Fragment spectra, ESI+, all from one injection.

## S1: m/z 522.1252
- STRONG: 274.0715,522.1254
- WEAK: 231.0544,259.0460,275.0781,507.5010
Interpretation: Formula candidates: C23H24NO13+, score 0.43; C15H30N3O13P2+, score 0.10. RT = 225 s

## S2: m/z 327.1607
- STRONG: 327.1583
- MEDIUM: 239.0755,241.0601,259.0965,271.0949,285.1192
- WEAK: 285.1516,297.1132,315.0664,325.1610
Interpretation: Ion formula probably C20H23O4+. This scan alone may not settle the call. RT = 227 s

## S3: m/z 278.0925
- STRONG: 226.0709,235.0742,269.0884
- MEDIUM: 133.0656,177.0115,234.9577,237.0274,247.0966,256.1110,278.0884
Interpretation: No confident match or formula. RT = 230 s

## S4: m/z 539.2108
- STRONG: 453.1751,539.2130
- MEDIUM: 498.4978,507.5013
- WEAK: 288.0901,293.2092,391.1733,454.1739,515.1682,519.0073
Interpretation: Formula candidates: C26H36KN4O4S+, score 0.48. RT = 230 s

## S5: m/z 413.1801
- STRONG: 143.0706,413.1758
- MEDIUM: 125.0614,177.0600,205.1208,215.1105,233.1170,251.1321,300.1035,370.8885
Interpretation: Losses from the precursor: C6H12O6 to 233.1170. RT = 230 s

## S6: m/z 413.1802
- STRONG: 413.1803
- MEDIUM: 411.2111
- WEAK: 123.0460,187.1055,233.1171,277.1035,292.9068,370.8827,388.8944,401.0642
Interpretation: Ion formula probably C18H30NaO9+. This scan alone may not settle the call. RT = 231 s

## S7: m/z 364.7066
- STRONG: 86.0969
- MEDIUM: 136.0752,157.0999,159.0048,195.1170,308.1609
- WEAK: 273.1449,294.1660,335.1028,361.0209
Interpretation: Small ions: 86.0969 C5H12N+. Commonly read as 86.0969 (leucine or isoleucine immonium), though other structures fit. RT = 234 s

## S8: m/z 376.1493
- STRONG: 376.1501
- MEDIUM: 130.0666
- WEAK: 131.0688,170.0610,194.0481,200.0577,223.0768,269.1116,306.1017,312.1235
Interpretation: Ion formula probably C22H22N3OS+. This scan alone may not settle the call. RT = 236 s

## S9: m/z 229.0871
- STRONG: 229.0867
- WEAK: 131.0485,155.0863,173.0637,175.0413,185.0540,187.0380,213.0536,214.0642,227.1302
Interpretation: Composition C14H13O3+; not identified further. RT = 239 s

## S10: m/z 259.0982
- STRONG: 259.0987 [C15H15O4+ (precursor)]
- MEDIUM: 229.0495 [C13H9O4+ (C2H6 lost)]
- WEAK: 173.0623,189.0567,205.0499 [C11H9O4+ (C4H6 lost)],217.0482 [C12H9O4+ (C3H6 lost)],227.0754,230.0580,234.9547,244.0762
Interpretation: Ion C15H15O4+, likely [M+H]+ of C15H14O4; structure open. This scan alone may not settle the call. (p = 0.72). RT = 239 s

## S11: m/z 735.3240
- STRONG: 735.3190 [C37H44N8NaO7+ (precursor)]
- WEAK: 165.0994,376.1478,376.6530,489.3253,651.3197,707.3262 [C36H44N8NaO6+ (CO lost)],708.3281,715.3576,733.2922
Interpretation: Ion C37H44N8NaO7+, likely [M+Na]+ of C37H44N8O7; structure open. This scan alone may not settle the call. (p = 0.73). RT = 239 s

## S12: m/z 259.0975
- STRONG: 259.0973 [C15H15O4+ (precursor)]
- MEDIUM: 229.0510 [C13H9O4+ (C2H6 lost)]
- WEAK: 201.0557 [C12H9O3+ (C3H6O lost)],213.0568,217.0509 [C12H9O4+ (C3H6 lost)],227.0708 [C14H11O3+ (CH4O lost)],231.0631 [C13H11O4+ (C2H4 lost)],234.9368,244.0770,252.9536
Interpretation: Ion C15H15O4+, likely [M+H]+ of C15H14O4; structure open. (p = 0.80). RT = 240 s.
Candidates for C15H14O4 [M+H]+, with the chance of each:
- 5-Methoxyseselin, COc1cc2c(c3oc(=O)ccc13)C=CC(C)(C)O2 0.10
- Xanthoxyletin, COc1c2c(cc3oc(=O)ccc13)OC(C)(C)C=C2 0.09
- Alloxanthoxyletin, COc1cc2oc(=O)ccc2c2c1C=CC(C)(C)O2 0.07
- 4-methoxy-8,8-dimethylpyrano[2,3-f]chromen-2-one, COc1cc(=O)oc2c3c(ccc12)OC(C)(C)C=C3 0.05
- not listed 0.69

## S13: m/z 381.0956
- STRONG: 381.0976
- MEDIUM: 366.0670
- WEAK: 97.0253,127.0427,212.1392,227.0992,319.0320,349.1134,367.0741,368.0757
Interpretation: Ion formula probably C19H18NaO7+. This scan alone may not settle the call. RT = 242 s

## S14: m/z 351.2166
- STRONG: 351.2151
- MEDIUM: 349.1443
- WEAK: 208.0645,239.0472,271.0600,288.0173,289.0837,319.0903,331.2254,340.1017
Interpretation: Ion formula probably C18H32NaO5+. This ion alone may not settle the call. RT = 247 s

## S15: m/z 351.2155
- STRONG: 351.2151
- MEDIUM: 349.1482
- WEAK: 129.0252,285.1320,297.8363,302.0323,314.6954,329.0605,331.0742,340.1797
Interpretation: Ion formula probably C18H32NaO5+. This ion alone may not settle the call. RT = 249 s

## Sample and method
Species: Citrus sinensis
Mass spectrometer: maXis 4G
Preparation in this study: Plant tissue extracted with ethanol; LC-MS on a Bruker maXis 4G QTOF, samples run in plates.
Material: Leaf
Hlb disease rating: 3.5
Strain: Hamlin
Genotype: rootstock: Swingle
Health: Sick
Project: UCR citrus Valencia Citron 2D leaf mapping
